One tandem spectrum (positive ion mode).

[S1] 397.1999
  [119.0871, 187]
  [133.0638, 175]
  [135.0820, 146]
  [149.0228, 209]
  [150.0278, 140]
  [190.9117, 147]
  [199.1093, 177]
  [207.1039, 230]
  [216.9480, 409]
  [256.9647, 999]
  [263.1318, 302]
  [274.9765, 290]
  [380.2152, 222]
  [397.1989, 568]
Best ion formula, uncertain: C24H29O5+. A better scan would help confirm this. Much of the strong signal is not assigned to this ion. Retention time: 79 s.

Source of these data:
Run details: run type: pooled QC
Study: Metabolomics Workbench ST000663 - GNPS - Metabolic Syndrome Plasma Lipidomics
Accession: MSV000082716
